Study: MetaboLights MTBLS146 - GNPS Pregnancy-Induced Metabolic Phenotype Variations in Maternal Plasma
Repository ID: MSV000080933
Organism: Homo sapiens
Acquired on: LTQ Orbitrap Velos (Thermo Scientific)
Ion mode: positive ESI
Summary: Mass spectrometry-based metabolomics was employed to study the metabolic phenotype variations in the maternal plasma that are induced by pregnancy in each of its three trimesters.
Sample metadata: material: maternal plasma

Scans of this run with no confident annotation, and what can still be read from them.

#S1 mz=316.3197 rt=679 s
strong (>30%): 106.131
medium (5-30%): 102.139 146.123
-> Tentative composition C19H42NO2+. A better scan would help confirm this. Some main peaks are unassigned, so the spectrum may be mixed.

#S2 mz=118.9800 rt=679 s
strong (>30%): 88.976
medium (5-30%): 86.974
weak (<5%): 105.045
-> Reads as inorganic or metal-containing ion. A better scan would help confirm this. Estimated probability 0.78.

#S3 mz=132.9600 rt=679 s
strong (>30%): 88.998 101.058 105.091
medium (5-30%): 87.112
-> Reads as inorganic or metal-containing ion. A better scan would help confirm this. Estimated probability 0.78.

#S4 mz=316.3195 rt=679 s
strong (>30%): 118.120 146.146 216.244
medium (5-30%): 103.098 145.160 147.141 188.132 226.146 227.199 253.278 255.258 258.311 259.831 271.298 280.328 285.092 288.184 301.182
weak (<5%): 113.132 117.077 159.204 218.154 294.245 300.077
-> Tentative composition C19H42NO2+. A better scan would help confirm this. Some main peaks are unassigned, so the spectrum may be mixed.

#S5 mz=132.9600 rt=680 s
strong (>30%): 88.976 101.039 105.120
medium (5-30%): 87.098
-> Reads as inorganic or metal-containing ion. A better scan would help confirm this. Estimated probability 0.78.

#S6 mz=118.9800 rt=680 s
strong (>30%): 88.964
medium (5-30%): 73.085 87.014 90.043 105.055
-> Reads as inorganic or metal-containing ion. A better scan would help confirm this. Estimated probability 0.78.

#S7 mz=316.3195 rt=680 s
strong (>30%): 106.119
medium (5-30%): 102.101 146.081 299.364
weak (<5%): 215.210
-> Tentative composition C19H42NO2+. A better scan would help confirm this. Some main peaks are unassigned, so the spectrum may be mixed.

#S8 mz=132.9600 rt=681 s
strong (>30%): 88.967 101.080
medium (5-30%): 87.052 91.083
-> Reads as inorganic or metal-containing ion. A better scan would help confirm this. Estimated probability 0.78.

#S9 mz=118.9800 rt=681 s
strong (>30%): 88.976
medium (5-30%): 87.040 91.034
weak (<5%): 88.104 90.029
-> Reads as inorganic or metal-containing ion. A better scan would help confirm this. Estimated probability 0.78.

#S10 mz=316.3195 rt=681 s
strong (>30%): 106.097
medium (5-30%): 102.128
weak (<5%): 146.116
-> Tentative composition C19H42NO2+. A better scan would help confirm this. Some main peaks are unassigned, so the spectrum may be mixed.

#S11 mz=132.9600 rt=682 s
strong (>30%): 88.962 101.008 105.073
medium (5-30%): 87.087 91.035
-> Reads as inorganic or metal-containing ion. A better scan would help confirm this. Estimated probability 0.78.

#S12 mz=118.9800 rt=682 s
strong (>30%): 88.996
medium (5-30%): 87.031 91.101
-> Reads as inorganic or metal-containing ion. A better scan would help confirm this. Estimated probability 0.78.

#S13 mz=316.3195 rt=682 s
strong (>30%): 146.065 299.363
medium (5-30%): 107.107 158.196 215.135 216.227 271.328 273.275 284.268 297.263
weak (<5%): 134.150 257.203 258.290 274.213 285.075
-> Tentative composition C19H42NO2+. A better scan would help confirm this. Some main peaks are unassigned, so the spectrum may be mixed.

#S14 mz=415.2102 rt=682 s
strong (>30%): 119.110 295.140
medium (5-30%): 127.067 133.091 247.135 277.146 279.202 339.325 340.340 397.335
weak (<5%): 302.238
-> Tentative composition C22H32NaO6+. A better scan would help confirm this. Some main peaks are unassigned, so the spectrum may be mixed.

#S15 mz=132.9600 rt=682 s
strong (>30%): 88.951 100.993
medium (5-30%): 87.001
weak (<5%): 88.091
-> Reads as inorganic or metal-containing ion. A better scan would help confirm this. Estimated probability 0.78.

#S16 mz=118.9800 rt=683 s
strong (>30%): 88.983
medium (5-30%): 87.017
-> Reads as inorganic or metal-containing ion. A better scan would help confirm this. Estimated probability 0.78.

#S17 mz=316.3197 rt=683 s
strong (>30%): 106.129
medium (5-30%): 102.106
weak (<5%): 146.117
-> Tentative composition C19H42NO2+. A better scan would help confirm this. Some main peaks are unassigned, so the spectrum may be mixed.

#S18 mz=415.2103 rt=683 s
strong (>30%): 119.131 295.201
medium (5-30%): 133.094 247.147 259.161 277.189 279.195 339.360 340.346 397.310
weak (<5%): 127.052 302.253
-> Tentative composition C24H31O6+. A better scan would help confirm this. Some main peaks are unassigned, so the spectrum may be mixed.

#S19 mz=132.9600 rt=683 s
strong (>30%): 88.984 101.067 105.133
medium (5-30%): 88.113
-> Reads as inorganic or metal-containing ion. A better scan would help confirm this. Estimated probability 0.78.
